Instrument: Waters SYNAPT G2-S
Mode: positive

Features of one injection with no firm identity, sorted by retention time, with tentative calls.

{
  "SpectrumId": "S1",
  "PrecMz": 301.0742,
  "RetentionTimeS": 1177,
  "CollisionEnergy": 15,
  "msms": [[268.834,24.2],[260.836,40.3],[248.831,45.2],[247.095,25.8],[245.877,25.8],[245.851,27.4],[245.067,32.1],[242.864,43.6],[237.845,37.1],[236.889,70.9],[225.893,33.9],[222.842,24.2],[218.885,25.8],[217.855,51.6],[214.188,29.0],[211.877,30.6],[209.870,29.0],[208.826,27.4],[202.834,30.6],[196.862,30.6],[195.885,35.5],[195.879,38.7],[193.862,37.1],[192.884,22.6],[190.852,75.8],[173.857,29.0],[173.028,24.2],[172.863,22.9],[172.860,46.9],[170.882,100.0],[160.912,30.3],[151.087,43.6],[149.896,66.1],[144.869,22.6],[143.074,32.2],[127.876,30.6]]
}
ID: Best ion formula, uncertain: C18H15NaOP+. Another ion of the same compound would help confirm this. Some main peaks are unassigned, so the spectrum may be mixed. The spectrum may be mixed.

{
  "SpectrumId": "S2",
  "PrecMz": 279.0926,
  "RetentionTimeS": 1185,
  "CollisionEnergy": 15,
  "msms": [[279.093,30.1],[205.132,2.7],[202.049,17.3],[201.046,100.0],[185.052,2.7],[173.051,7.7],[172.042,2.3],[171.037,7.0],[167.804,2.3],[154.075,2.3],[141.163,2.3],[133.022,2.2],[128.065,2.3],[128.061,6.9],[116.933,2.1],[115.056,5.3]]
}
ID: [M+H]+ of C18H15OP; best candidate, uncertain: Triphenylphosphine oxide, O=P(c1ccccc1)(c1ccccc1)c1ccccc1. Class: Benzene and substituted derivatives. This scan alone may not settle the call.
Chance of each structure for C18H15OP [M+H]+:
Triphenylphosphine oxide, O=P(c1ccccc1)(c1ccccc1)c1ccccc1 (58%)
none of these (42%)
Peak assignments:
279.093: C18H16OP+ precursor
201.046: C12H10OP+ (loss of C6H6)

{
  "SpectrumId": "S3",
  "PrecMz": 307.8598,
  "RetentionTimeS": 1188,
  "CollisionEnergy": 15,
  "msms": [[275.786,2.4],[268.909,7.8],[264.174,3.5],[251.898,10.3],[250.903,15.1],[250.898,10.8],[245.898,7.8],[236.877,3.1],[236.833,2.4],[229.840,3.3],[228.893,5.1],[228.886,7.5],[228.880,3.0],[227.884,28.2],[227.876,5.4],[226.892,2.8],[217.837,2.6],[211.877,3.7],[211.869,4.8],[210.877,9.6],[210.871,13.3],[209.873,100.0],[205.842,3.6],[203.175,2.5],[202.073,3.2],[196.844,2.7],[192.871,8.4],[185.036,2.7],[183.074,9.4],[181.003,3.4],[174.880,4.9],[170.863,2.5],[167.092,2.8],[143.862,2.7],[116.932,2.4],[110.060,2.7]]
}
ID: Likely inorganic or metal-containing ion.

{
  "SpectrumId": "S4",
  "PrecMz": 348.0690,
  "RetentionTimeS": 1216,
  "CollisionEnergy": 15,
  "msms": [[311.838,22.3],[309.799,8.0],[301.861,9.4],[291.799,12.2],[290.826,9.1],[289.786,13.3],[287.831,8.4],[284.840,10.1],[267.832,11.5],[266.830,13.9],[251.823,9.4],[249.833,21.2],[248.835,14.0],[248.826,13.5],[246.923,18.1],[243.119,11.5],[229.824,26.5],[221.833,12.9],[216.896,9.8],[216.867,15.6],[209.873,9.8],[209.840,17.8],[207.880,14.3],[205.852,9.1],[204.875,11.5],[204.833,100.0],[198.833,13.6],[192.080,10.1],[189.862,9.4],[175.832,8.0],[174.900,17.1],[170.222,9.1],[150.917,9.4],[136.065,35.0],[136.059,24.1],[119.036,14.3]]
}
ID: Best ion formula, uncertain: C10H15N5O7P+. Some main peaks are unassigned, so the spectrum may be mixed. The spectrum may be mixed.

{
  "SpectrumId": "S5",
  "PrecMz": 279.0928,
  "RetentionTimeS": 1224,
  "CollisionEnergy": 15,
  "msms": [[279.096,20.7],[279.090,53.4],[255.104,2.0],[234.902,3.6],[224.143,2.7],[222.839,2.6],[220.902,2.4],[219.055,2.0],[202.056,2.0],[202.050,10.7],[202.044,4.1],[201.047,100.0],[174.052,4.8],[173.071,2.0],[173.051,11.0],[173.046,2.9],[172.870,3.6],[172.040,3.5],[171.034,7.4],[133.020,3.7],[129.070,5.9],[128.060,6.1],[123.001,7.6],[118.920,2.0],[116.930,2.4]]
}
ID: Losses from the precursor: C6H6 to 201.047.

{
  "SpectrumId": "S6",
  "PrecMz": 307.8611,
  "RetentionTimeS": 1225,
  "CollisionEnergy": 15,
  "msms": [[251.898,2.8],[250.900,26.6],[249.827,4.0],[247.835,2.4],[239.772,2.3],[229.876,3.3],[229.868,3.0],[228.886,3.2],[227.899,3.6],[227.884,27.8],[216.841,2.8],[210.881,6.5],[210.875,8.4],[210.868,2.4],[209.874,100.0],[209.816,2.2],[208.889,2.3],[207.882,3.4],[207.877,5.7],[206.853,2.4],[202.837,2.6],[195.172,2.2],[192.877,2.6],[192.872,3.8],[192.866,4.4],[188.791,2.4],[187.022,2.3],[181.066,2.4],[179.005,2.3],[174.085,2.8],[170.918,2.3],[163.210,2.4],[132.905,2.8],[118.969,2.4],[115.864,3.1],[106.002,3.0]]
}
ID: Likely inorganic or metal-containing ion.

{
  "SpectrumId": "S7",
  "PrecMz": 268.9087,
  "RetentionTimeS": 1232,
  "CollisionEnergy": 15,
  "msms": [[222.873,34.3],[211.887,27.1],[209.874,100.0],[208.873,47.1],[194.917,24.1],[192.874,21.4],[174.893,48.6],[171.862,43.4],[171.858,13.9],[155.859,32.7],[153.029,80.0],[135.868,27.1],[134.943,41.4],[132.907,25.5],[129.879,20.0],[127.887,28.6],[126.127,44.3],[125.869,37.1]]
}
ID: Unknown.

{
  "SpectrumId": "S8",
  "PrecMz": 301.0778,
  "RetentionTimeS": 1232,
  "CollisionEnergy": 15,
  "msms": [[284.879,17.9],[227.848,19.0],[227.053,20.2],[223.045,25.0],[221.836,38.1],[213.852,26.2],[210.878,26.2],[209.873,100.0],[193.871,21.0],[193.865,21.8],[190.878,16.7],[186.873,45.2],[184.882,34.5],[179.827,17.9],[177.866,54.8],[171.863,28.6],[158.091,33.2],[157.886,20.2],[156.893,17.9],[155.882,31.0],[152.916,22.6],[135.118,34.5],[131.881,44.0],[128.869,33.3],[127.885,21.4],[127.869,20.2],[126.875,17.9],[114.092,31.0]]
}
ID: No annotation. The spectrum may be mixed.

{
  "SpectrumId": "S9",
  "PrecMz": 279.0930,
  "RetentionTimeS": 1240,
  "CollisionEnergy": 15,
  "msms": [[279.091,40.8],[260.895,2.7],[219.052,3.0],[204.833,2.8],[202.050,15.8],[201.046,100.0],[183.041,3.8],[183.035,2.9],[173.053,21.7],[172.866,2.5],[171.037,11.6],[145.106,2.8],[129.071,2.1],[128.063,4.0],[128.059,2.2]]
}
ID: [M+H]+ of C18H15OP; best candidate, uncertain: Triphenylphosphine oxide, O=P(c1ccccc1)(c1ccccc1)c1ccccc1. Class: Benzene and substituted derivatives.
Chance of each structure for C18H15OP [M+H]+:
Triphenylphosphine oxide, O=P(c1ccccc1)(c1ccccc1)c1ccccc1 (70%)
none of these (30%)
Peak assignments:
279.091: C18H16OP+ precursor
201.046: C12H10OP+ (loss of C6H6)

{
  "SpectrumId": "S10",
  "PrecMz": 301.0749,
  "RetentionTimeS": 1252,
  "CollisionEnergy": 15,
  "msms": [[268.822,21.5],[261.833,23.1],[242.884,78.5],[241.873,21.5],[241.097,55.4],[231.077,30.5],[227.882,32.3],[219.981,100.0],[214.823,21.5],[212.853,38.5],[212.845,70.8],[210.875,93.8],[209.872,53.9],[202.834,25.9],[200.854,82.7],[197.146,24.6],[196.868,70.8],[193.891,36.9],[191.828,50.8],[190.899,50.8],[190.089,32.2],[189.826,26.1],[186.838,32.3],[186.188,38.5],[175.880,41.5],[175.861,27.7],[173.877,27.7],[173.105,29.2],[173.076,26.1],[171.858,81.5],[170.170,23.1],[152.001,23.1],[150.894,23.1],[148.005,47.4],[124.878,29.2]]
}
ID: Best ion formula, uncertain: C18H15NaOP+. Another ion of the same compound would help confirm this. Some main peaks are unassigned, so the spectrum may be mixed.

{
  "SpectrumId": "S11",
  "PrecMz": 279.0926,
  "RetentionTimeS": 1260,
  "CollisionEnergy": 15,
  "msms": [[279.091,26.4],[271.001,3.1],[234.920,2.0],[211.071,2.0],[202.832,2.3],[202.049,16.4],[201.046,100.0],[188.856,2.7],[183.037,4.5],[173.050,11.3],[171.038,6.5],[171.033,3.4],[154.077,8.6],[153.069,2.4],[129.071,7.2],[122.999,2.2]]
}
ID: [M+H]+ of C18H15OP; best candidate, uncertain: Triphenylphosphine oxide, O=P(c1ccccc1)(c1ccccc1)c1ccccc1. Class: Benzene and substituted derivatives. This scan alone may not settle the call.
Chance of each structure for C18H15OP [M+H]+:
Triphenylphosphine oxide, O=P(c1ccccc1)(c1ccccc1)c1ccccc1 (70%)
none of these (30%)
Peak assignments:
279.091: C18H16OP+ precursor
201.046: C12H10OP+ (loss of C6H6)

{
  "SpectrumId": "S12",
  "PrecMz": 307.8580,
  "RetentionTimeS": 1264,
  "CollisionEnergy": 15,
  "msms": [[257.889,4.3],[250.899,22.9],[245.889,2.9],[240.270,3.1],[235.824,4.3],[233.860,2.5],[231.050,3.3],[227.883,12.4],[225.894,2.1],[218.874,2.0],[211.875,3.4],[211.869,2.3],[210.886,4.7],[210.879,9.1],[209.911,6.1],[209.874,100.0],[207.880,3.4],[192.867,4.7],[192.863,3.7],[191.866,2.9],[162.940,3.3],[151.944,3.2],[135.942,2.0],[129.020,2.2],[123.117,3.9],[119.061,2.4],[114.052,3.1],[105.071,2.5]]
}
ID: Likely inorganic or metal-containing ion. The spectrum may be mixed.

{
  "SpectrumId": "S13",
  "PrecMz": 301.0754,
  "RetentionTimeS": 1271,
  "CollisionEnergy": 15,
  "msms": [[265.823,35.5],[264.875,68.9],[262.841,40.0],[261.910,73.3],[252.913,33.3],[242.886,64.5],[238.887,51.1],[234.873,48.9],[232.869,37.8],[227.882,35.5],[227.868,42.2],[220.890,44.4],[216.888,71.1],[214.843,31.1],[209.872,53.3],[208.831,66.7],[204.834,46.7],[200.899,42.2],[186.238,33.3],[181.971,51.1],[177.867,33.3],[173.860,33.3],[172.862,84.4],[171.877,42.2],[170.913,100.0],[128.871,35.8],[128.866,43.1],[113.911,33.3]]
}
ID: Best ion formula, uncertain: C18H15NaOP+. Another ion of the same compound would help confirm this. Some main peaks are unassigned, so the spectrum may be mixed. The spectrum may be mixed.

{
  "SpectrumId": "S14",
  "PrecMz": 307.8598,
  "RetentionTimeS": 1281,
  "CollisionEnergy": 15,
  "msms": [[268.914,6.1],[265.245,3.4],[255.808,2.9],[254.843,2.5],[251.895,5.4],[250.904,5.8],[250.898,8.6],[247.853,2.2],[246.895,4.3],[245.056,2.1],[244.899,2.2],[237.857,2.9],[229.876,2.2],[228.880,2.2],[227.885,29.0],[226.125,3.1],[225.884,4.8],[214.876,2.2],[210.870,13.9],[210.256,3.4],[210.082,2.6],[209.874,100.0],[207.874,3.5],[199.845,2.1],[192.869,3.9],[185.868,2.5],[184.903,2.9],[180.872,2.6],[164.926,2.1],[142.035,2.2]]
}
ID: Likely inorganic or metal-containing ion.

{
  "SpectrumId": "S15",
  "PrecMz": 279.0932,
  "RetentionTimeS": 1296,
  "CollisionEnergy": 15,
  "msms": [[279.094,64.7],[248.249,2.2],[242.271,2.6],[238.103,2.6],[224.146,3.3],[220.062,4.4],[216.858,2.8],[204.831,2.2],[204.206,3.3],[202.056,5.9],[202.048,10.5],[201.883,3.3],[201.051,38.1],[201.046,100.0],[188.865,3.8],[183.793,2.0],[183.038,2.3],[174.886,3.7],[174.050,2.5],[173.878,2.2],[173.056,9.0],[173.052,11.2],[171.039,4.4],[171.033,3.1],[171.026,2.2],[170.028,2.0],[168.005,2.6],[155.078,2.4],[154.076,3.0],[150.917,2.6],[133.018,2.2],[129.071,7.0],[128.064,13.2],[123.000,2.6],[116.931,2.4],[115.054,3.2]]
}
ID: Composition C18H16OP+; not identified further. This scan alone may not settle the call.

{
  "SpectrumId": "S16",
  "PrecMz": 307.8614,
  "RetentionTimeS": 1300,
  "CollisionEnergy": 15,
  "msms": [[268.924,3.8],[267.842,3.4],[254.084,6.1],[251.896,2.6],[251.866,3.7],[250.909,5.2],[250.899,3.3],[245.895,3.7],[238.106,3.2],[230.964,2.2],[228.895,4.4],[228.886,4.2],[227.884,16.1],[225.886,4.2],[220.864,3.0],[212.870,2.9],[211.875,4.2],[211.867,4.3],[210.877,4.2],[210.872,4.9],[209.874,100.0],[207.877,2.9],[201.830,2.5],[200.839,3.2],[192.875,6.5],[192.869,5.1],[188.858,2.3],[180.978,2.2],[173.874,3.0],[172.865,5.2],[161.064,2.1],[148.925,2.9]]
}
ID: Likely inorganic or metal-containing ion.
